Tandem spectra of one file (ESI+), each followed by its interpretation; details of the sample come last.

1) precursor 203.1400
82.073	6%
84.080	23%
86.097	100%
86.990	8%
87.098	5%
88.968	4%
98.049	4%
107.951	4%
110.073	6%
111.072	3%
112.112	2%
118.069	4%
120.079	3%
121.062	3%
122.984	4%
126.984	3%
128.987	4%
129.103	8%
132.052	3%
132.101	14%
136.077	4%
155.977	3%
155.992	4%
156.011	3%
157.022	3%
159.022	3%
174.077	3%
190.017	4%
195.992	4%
Ion C9H19N2O3+, likely [M+H]+ of C9H18N2O3; structure open. Class: Carboxylic acids and derivatives. This scan alone may not settle the call. Retention time: 69 s.
Peak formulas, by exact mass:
- 84.080 C5H10N+
- 86.097 C5H12N+
- 129.103 C6H13N2O+ (C3H6O2 lost)
Structure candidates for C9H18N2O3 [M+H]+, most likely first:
- Ala-Leu, CC(C)CC(NC(=O)C(C)N)C(=O)O: 0.24
- Ala-Ile, CCC(C)C(NC(=O)C(C)N)C(=O)O: 0.14
- something else: 0.62

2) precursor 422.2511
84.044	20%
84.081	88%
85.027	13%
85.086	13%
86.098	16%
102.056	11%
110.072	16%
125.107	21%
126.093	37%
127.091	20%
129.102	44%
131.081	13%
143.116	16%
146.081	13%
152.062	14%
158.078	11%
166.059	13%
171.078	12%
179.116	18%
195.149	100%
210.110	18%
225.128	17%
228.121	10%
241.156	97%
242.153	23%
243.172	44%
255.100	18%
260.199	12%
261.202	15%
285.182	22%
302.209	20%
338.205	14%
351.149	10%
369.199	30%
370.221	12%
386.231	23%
Ion C18H36N3O8+, likely [M+H]+ of C18H35N3O8; structure open. Class: Carboxylic acids and derivatives. Retention time: 79 s.
Peak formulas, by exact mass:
- 84.044 C4H6NO+
- 84.081 C5H10N+
- 110.072 C5H8N3+
- 125.107 C7H13N2+
- 129.102 C6H13N2O+
- 131.081 C5H11N2O2+
- 146.081 C6H12NO3+
- 152.062 C12H8+•
- 195.149 C11H19N2O+
- 225.128 C16H17O+
- 241.156 C12H21N2O3+
- 242.153 C16H20NO+
- 243.172 C15H21N3+•
- 285.182 C14H25N2O4+

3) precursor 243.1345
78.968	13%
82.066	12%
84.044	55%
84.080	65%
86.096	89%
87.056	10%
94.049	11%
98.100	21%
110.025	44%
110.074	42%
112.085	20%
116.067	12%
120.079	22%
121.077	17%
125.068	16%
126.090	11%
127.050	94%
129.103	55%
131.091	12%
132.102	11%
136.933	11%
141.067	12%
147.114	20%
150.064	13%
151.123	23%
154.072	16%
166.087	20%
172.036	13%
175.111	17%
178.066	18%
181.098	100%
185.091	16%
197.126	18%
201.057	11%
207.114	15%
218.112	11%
Best ion formula, uncertain: C11H19N2O4+. This scan alone may not settle the call. Retention time: 77 s.

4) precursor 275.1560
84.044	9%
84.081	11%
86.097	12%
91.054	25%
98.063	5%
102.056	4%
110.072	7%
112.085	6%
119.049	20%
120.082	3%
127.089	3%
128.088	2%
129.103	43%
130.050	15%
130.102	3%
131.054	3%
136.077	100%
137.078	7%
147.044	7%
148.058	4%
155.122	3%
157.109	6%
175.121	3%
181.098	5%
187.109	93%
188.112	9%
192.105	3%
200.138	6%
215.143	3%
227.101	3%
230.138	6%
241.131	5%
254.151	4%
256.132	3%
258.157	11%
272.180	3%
Low-mass fragments fit 129.103 C6H13N2O+, 91.054 C7H7+, 86.097 C5H12N+, 84.081 C5H10N+. Retention time: 65 s.

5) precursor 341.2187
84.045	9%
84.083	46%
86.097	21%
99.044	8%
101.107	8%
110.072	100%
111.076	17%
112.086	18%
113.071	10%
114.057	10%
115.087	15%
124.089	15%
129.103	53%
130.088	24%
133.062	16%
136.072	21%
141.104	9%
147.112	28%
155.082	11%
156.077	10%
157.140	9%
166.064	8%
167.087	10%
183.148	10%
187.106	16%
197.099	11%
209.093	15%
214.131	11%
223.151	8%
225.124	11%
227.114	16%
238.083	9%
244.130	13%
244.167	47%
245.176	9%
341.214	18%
Ion C16H29N4O4+, likely [M+H]+ of C16H28N4O4; structure open. This scan alone may not settle the call. Retention time: 63 s.
Peak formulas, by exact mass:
- 84.045 C4H6NO+
- 86.097 C5H12N+
- 99.044 C5H7O2+
- 101.107 C5H13N2+
- 110.072 C5H8N3+
- 112.086 C5H10N3+
- 113.071 C5H9N2O+
- 115.087 C5H11N2O+
- 129.103 C6H13N2O+
- 136.072 C3H10N3O3+
- 147.112 C6H15N2O2+
- 155.082 C7H11N2O2+
- 156.077 C6H10N3O2+
- 209.093 C10H13N2O3+
- 225.124 C11H17N2O3+
- 227.114 C9H15N4O3+
- 244.130 C10H18N3O4+ (C6H11N lost)
- 245.176 C14H21N4+ (C2H8O4 lost)
Structure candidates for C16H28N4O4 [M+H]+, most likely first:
- prolylprolyllysine, NCCCCC(NC(=O)C1CCCN1C(=O)C1CCCN1)C(=O)O: 0.11
- something else: 0.89

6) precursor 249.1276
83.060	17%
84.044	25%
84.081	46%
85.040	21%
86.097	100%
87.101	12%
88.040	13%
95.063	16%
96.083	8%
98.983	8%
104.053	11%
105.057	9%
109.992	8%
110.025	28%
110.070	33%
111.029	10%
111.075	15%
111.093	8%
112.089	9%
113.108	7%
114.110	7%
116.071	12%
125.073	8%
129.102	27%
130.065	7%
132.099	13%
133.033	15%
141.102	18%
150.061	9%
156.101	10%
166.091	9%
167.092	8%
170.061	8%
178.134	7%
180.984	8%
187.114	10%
Ion C10H21N2O3S+, likely [M+H]+ of C10H20N2O3S; structure open. Class: Carboxylic acids and derivatives. This scan alone may not settle the call. Retention time: 76 s.
Peak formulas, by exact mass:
- 83.060 C4H7N2+
- 84.044 C4H6NO+
- 84.081 C5H10N+
- 85.040 C3H5N2O+
- 86.097 C5H12N+
- 88.040 C3H6NO2+
- 104.053 C4H10NS+
- 110.025 C5H4NO2+
- 113.108 C6H13N2+
- 116.071 C5H10NO2+
- 129.102 C6H13N2O+
- 130.065 C9H8N+
- 141.102 C7H13N2O+

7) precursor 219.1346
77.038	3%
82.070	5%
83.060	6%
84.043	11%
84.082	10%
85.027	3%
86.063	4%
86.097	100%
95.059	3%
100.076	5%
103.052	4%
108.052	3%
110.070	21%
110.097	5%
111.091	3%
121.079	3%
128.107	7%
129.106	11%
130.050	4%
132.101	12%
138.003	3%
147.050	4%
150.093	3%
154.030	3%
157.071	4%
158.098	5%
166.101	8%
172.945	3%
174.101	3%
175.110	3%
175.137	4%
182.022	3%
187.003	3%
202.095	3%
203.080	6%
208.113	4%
Best ion formula, uncertain: C9H19N2O4+. Class: Carboxylic acids and derivatives. Retention time: 66 s.
Peak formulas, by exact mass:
- 83.060 C4H7N2+
- 84.043 C4H6NO+
- 84.082 C5H10N+
- 86.097 C5H12N+
- 100.076 C5H10NO+
- 110.097 C7H12N+
- 128.107 C7H14NO+ (C2H5NO3 lost)

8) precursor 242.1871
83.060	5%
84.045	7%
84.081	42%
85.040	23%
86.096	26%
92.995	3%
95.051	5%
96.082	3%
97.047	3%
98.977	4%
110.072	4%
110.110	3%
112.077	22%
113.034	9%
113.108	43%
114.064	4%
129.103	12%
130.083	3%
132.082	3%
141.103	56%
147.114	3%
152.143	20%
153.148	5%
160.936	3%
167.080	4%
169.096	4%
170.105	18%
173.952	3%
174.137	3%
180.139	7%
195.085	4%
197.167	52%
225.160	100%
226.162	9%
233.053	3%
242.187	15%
Ion C12H24N3O2+, likely [M+H]+ of C12H23N3O2; structure open. Retention time: 82 s.
Peak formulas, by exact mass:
- 83.060 C4H7N2+
- 84.045 C4H6NO+
- 84.081 C5H10N+
- 85.040 C3H5N2O+
- 86.096 C5H12N+
- 113.034 C4H5N2O2+
- 113.108 C6H13N2+
- 141.103 C7H13N2O+
- 152.143 C10H18N+ (C2H6N2O2 lost)
- 169.096 C8H13N2O2+ (C4H11N lost)
- 225.160 C12H21N2O2+ (NH3 lost)
- 242.187 C12H24N3O2+ (precursor)
Structure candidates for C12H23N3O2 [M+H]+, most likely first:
- 3-(4-aminobutyl)-6-(2-methylpropyl)piperazine-2,5-dione, CC(C)CC1NC(=O)C(CCCCN)NC1=O: 0.40
- 3-(4-aminobutyl)-6-[(2S)-butan-2-yl]piperazine-2,5-dione, CCC(C)C1NC(=O)C(CCCCN)NC1=O (in silico): 0.10
- something else: 0.50

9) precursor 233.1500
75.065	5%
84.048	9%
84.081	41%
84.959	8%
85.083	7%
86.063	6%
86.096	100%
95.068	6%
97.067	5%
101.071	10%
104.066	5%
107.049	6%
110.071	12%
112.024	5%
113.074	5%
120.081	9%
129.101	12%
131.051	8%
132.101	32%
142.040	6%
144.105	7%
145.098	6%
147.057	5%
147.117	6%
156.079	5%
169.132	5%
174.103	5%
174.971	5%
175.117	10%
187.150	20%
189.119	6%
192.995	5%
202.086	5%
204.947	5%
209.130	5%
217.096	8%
Ion C10H21N2O4+, likely [M+H]+ of C10H20N2O4; structure open. Class: Carboxylic acids and derivatives. Retention time: 72 s.
Peak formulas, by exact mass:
- 84.081 C5H10N+
- 86.096 C5H12N+
- 101.071 C4H9N2O+
- 107.049 C7H7O+
- 120.081 C8H10N+
- 145.098 C6H13N2O2+ (C4H8O2 lost)

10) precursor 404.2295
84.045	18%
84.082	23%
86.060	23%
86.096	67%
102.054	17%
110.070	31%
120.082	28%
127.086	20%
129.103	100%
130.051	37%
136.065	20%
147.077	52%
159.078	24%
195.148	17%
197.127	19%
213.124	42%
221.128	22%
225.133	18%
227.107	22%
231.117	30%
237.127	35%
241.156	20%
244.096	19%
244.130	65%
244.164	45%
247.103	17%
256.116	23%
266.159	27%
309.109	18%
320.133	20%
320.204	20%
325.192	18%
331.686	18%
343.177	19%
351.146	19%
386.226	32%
Best ion formula, uncertain: C20H30N5O4+. Retention time: 79 s.
Peak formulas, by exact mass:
- 84.045 C4H6NO+
- 86.060 C4H8NO+
- 86.096 C5H12N+
- 110.070 C5H8N3+
- 120.082 C8H10N+
- 127.086 C6H11N2O+
- 129.103 C6H13N2O+
- 147.077 C5H11N2O3+
- 195.148 C9H17N5+•
- 197.127 C10H17N2O2+
- 213.124 C10H17N2O3+
- 221.128 C12H17N2O2+
- 227.107 C15H15O2+
- 237.127 C17H17O+
- 241.156 C15H19N3+•
- 244.130 C10H18N3O4+
- 256.116 C10H16N4O4+•
- 343.177 C18H23N4O3+ (C2H7NO lost)
Structure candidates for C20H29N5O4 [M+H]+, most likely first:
- CC(C)(C)C(NC(=O)c1n[nH]c2ccccc12)C(=O)NC(CCCCN)C(=O)O (in silico): 0.10
- something else: 0.90

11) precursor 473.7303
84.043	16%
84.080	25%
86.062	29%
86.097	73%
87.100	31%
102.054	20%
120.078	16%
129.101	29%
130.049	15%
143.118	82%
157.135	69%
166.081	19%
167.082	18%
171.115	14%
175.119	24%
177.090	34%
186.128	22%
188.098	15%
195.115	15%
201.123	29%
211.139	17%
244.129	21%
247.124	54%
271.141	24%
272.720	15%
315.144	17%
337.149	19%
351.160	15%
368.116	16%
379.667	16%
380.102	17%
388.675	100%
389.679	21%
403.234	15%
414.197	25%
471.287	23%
Low-mass fragments fit 143.118 C7H15N2O+, 102.054 C4H8NO2+, 86.097 C5H12N+, 84.080 C5H10N+. Retention time: 84 s.

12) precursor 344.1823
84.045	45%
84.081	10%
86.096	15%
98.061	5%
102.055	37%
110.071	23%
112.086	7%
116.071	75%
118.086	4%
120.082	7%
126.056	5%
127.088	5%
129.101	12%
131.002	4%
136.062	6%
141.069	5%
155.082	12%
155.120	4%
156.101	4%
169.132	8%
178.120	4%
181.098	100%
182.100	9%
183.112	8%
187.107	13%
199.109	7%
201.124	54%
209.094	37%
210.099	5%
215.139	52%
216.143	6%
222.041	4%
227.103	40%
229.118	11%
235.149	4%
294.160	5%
[M+H]+ of C15H25N3O6; a weak lead is Glu-Pro-Val, CC(C)C(NC(=O)C1CCCN1C(=O)C(N)CCC(=O)O)C(=O)O or something close to it. Retention time: 77 s.
Peak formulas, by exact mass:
- 84.045 C4H6NO+
- 84.081 C5H10N+
- 86.096 C5H12N+
- 98.061 C5H8NO+
- 102.055 C4H8NO2+
- 110.071 C5H8N3+
- 112.086 C5H10N3+
- 116.071 C5H10NO2+
- 118.086 C5H12NO2+
- 141.069 C11H9+
- 155.082 C7H11N2O2+
- 156.101 C8H14NO2+
- 181.098 C9H13N2O2+
- 183.112 C9H15N2O2+
- 187.107 C8H15N2O3+
- 201.124 C9H17N2O3+
- 209.094 C13H11N3+•
- 215.139 C10H19N2O3+
- 227.103 C10H15N2O4+
- 229.118 C10H17N2O4+
Structure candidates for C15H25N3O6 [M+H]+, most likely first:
- Glu-Pro-Val, CC(C)C(NC(=O)C1CCCN1C(=O)C(N)CCC(=O)O)C(=O)O: 0.54
- Glu-Val-Pro, CC(C)C(NC(=O)C(N)CCC(=O)O)C(=O)N1CCCC1C(=O)O: 0.04
- something else: 0.42

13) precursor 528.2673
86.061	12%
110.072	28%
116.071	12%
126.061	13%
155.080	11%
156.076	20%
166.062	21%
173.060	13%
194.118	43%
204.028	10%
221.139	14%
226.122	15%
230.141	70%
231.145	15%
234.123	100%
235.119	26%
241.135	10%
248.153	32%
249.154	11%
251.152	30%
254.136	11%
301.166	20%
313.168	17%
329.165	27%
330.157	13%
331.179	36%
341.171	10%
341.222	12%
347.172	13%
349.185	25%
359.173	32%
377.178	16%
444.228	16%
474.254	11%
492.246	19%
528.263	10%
Ion C23H38N5O9+, likely [M+H]+ of C23H37N5O9; structure open. This scan alone may not settle the call. Retention time: 73 s.
Peak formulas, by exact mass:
- 110.072 C5H8N3+
- 116.071 C5H10NO2+
- 155.080 C5H9N5O+•
- 156.076 C6H10N3O2+
- 166.062 C9H10O3+•
- 173.060 C11H9O2+
- 194.118 C11H16NO2+
- 204.028 C10H6NO4+
- 226.122 C15H16NO+
- 230.141 C12H16N5+
- 234.123 C12H16N3O2+
- 235.119 C11H15N4O2+
- 248.153 C14H20N2O2+•
- 251.152 C14H21NO3+•
- 254.136 C8H20N3O6+
- 313.168 C19H23NO3+•
- 329.165 C10H25N4O8+
- 330.157 C18H22N2O4+•
- 341.171 C16H25N2O6+
- 341.222 C21H29N2O2+
- 359.173 C20H25NO5+•
- 377.178 C15H27N3O8+•
- 474.254 C20H36N5O8+ (C3H2O lost)
- 492.246 C23H34N5O7+ (2 H2O lost)
- 528.263 C23H38N5O9+ (precursor)
Structure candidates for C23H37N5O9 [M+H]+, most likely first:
- CC(C)CC(NCC(=O)C(O)C(O)C(O)CO)C(=O)NC(Cc1cnc[nH]1)C(=O)N1CCCC1C(=O)O (in silico): 0.12
- something else: 0.88

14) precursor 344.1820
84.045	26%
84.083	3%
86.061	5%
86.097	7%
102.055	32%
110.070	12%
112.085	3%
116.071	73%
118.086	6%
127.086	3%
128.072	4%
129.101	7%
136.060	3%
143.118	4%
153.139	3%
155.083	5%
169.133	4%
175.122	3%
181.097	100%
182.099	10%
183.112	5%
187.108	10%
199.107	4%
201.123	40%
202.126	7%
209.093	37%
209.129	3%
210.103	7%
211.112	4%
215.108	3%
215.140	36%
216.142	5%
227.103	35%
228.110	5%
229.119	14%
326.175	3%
[M+H]+ of C15H25N3O6; a weak lead is Glu-Pro-Val, CC(C)C(NC(=O)C1CCCN1C(=O)C(N)CCC(=O)O)C(=O)O or something close to it. Retention time: 78 s.
Peak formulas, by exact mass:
- 84.045 C4H6NO+
- 86.097 C5H12N+
- 102.055 C4H8NO2+
- 110.070 C5H8N3+
- 116.071 C5H10NO2+
- 118.086 C5H12NO2+
- 181.097 C9H13N2O2+
- 183.112 C9H15N2O2+
- 187.108 C8H15N2O3+
- 199.107 C9H15N2O3+
- 201.123 C9H17N2O3+
- 209.093 C10H13N2O3+
- 210.103 C13H12N3+
- 227.103 C10H15N2O4+
- 229.119 C10H17N2O4+
Structure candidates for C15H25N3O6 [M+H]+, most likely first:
- Glu-Pro-Val, CC(C)C(NC(=O)C1CCCN1C(=O)C(N)CCC(=O)O)C(=O)O: 0.54
- Glu-Val-Pro, CC(C)C(NC(=O)C(N)CCC(=O)O)C(=O)N1CCCC1C(=O)O: 0.04
- something else: 0.42

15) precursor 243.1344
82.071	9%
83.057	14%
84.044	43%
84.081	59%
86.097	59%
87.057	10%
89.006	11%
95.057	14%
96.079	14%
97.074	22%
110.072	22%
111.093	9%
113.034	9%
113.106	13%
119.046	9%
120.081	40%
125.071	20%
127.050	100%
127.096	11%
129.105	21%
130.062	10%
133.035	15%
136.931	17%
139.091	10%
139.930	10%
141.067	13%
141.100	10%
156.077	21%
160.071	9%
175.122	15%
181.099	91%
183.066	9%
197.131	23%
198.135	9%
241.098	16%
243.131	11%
Best ion formula, uncertain: C11H19N2O4+. Retention time: 76 s.
Peak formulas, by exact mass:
- 84.044 C4H6NO+
- 84.081 C5H10N+
- 86.097 C5H12N+
- 113.034 C4H5N2O2+
- 113.106 C6H13N2+
- 120.081 C8H10N+
- 125.071 C6H9N2O+
- 127.050 C5H7N2O2+
- 141.067 C6H9N2O2+
- 243.131 C11H19N2O4+ (precursor)

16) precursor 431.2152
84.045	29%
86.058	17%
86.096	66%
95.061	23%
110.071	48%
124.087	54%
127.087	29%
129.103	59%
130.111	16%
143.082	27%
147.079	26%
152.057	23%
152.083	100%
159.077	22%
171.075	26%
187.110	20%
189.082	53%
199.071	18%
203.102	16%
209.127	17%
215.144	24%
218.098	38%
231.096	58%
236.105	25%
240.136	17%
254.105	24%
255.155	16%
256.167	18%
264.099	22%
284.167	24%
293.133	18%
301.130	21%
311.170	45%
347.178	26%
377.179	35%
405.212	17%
Low-mass fragments fit 127.087 C6H11N2O+, 124.087 C6H10N3+, 110.071 C5H8N3+, 95.061 C5H7N2+, 86.096 C5H12N+, 84.045 C4H6NO+. Retention time: 81 s.

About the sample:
Sample origin: Fusobacterium nucleatum
MS platform: maXis
Study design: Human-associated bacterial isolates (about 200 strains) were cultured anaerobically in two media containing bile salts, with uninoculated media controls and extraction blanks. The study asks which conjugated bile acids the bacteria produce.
Extract: methanol
Strain: Fusobacterium nucleatum CTI_06
Time: 72 h anaerobic incubation
Material: bacterial culture
Medium: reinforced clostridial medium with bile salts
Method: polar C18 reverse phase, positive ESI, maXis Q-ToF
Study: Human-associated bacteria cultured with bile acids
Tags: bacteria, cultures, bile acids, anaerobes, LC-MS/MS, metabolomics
